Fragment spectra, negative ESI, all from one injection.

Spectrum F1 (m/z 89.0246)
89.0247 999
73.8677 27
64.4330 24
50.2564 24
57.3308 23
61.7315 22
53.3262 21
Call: The ion is C3H5O3-. A better scan would help confirm this. tR 303 s. Collision energy 40.

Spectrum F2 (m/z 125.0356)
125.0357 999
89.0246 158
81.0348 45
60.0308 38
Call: C5H5N2O2-; most likely C5H6N2O2 as [M-H]-. No structure assigned. tR 298 s. Collision energy 40.

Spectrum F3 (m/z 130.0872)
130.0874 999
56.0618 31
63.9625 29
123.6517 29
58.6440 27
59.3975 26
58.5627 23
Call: The ion is C6H12NO2-. A better scan would help confirm this. tR 314 s. Collision energy 40.

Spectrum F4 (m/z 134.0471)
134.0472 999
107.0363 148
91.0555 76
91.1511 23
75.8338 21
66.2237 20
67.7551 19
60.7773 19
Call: The ion is C5H4N5-. tR 301 s. Collision energy 40.

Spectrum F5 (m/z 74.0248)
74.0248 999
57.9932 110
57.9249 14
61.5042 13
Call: C2H4NO2-; most likely C2H5NO2 as [M-H]-. No structure assigned. Confidence 0.98. tR 299 s. Collision energy 40.
Structure candidates for C2H5NO2 [M-H]-, most likely first: Acetohydroxamic acid, CC(=O)NO, p=22% | none of these, p=78%
Peak assignments: 57.9932 CNO2- | 74.0248 C2H4NO2- precursor

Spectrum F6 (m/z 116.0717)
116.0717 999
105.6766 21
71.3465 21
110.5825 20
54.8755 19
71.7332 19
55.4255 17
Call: The ion is C5H10NO2-. A better scan would help confirm this. tR 304 s. Collision energy 40.

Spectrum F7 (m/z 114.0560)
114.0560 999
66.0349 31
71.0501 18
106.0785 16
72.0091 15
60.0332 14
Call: C5H8NO2-; most likely C5H9NO2 as [M-H]-. No structure assigned. Confidence 0.89. tR 309 s. Collision energy 40.
Structure candidates for C5H9NO2 [M-H]-, most likely first: norcoronamic acid, CC1CC1(N)C(=O)O, p=5% | CC(CO)CN=C=O (in silico), p=3% | N-Allylglycine, C=CCNCC(=O)O, p=3% | none of these, p=89%
Peak assignments: 66.0349 C4H4N- | 71.0501 C4H7O- | 72.0091 C2H2NO2- | 114.0560 C5H8NO2- precursor

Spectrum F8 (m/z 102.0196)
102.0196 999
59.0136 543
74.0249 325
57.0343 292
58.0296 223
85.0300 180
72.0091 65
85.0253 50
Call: Tentatively N-formylglycine, O=CNCC(=O)O (C3H5NO3, [M-H]-). Likely class: Carboxylic acids and derivatives. Confidence 0.69. tR 301 s. Collision energy 40.
Structure candidates for C3H5NO3 [M-H]-, most likely first: N-formylglycine, O=CNCC(=O)O, p=69% | none of these, p=31%
Peak assignments: 58.0296 C2H4NO- | 59.0136 C2H3O2- | 72.0091 C2H2NO2- | 74.0249 C2H4NO2- | 102.0196 C3H4NO3- precursor

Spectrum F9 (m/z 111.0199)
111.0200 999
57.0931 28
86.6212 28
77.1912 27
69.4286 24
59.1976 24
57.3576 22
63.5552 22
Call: The ion is C4H3N2O2-. A better scan would help confirm this. tR 318 s. Collision energy 40.

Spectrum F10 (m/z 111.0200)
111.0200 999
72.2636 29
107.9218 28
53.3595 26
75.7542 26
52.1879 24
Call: The ion is C4H3N2O2-. A better scan would help confirm this. tR 306 s. Collision energy 40.

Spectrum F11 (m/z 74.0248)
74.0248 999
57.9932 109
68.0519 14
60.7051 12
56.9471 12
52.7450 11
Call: C2H4NO2-; most likely C2H5NO2 as [M-H]-. No structure assigned. Likely class: Carboxylic acids and derivatives. Confidence 0.82. tR 311 s. Collision energy 40.
Structure candidates for C2H5NO2 [M-H]-, most likely first: Acetohydroxamic acid, CC(=O)NO, p=41% | Glycine, NCC(=O)O, p=3% | none of these, p=56%
Peak assignments: 57.9932 CNO2- | 74.0248 C2H4NO2- precursor

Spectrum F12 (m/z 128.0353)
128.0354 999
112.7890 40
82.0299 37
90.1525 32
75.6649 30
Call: The ion is C5H6NO3-. A better scan would help confirm this. tR 304 s. Collision energy 40.

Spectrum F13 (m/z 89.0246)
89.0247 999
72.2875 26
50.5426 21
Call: The ion is C3H5O3-. A better scan would help confirm this. tR 314 s. Collision energy 40.

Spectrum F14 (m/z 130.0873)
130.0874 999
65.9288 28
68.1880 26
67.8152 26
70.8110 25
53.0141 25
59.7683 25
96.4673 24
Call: The ion is C6H12NO2-. A better scan would help confirm this. tR 302 s. Collision energy 40.

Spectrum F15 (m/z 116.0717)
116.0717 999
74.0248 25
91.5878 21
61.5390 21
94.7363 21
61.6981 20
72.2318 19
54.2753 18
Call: The ion is C5H10NO2-. A better scan would help confirm this. tR 316 s. Collision energy 40.

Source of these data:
Species: Mus musculus
Mass spectrometer: Thermo Q Exactive Orbitrap
Extract: 80% methanol
Material: T cells
Sample: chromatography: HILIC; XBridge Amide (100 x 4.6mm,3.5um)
